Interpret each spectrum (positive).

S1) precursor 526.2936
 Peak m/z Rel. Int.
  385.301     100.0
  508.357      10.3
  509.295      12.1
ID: Formula candidates: C27H45NO7P+ (score 0.24, explains 53%). RT 1272 s.

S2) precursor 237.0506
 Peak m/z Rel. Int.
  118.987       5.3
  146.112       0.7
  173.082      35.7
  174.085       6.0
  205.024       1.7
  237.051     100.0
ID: Ion formula probably C6H15NaO6P+. RT 153 s.

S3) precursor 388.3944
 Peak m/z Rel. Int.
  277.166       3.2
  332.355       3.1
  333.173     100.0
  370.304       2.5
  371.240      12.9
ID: Ion formula probably C27H50N+. RT 673 s.

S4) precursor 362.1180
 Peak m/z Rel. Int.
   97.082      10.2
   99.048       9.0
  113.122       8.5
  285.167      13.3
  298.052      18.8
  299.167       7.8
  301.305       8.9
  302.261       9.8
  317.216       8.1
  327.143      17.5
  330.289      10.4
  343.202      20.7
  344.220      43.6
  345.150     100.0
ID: The ion is C17H20N3O4S+. This scan alone may not settle the call. RT 184 s.

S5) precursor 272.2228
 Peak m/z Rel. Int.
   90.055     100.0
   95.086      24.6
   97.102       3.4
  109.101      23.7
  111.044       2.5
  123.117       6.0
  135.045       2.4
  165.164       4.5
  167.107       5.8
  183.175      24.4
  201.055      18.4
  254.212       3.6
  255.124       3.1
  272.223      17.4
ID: Likely 2-(dodecanoylamino)propanoic acid, CCCCCCCCCCCC(=O)NC(C)C(=O)O or a close isomer (C15H29NO3, [M+H]+). Class: Carboxylic acids and derivatives. RT 202 s.
Assigned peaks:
90.055 C3H8NO2+
95.086 C7H11+
109.101 C8H13+
123.117 C9H15+
165.164 C12H21+
183.175 C12H23O+ loss of C3H7NO2
272.223 C15H30NO3+ (precursor)
Ranked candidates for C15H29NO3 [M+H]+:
0.39 2-(dodecanoylamino)propanoic acid, CCCCCCCCCCCC(=O)NC(C)C(=O)O
0.17 N-Dodecanoyl-N-methylglycine, CCCCCCCCCCCC(=O)N(C)CC(=O)O
0.44 other

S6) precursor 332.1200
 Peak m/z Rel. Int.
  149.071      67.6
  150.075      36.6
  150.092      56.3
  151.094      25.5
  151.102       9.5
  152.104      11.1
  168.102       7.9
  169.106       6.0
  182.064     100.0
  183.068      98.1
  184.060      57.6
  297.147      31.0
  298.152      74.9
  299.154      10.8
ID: Unknown. RT 196 s.

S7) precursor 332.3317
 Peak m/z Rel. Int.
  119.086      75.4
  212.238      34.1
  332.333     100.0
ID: Likely dodecyl-[(4-ethylphenyl)methyl]-dimethylazanium, CCCCCCCCCCCC[N+](C)(C)Cc1ccc(CC)cc1 or a close isomer (C23H42N, [M]+). RT 401 s.
Assigned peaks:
119.086 C9H11+
212.238 C14H30N+
332.333 C23H42N+ (precursor)
Ranked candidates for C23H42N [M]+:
0.72 dodecyl-[(4-ethylphenyl)methyl]-dimethylazanium, CCCCCCCCCCCC[N+](C)(C)Cc1ccc(CC)cc1
0.28 other

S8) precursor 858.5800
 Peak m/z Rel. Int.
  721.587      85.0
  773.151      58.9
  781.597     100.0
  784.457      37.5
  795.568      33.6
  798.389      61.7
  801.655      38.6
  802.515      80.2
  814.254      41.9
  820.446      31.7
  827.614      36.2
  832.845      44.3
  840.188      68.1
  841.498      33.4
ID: Precursor loses C4H8 to 802.515. RT 716 s.

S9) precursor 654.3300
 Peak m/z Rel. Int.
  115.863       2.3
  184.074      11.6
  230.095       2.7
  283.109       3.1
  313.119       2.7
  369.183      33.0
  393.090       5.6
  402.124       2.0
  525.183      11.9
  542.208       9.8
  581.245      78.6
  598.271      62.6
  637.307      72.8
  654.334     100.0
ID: Not annotated. RT 462 s.

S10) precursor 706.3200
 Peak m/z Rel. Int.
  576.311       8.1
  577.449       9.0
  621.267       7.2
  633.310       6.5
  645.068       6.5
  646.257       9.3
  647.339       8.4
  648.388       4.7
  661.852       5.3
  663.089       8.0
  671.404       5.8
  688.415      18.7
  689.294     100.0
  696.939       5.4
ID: Precursor loses NH3 to 689.294. Formula candidates: C40H46F2NO8+ (score 0.95, explains 39%). RT 559 s.

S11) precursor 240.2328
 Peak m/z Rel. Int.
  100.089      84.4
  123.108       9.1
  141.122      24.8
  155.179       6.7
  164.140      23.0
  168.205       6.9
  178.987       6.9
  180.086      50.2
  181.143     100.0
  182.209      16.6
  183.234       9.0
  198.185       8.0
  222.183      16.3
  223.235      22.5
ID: By mass alone: 155.179 C11H23+. RT 1727 s.

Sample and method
Source: Homo sapiens
Mass spectrometer: LTQ Velos ETD
Material: cerebrospinal fluid
Method: LC-MS/MS lipidomics, positive mode
Clinical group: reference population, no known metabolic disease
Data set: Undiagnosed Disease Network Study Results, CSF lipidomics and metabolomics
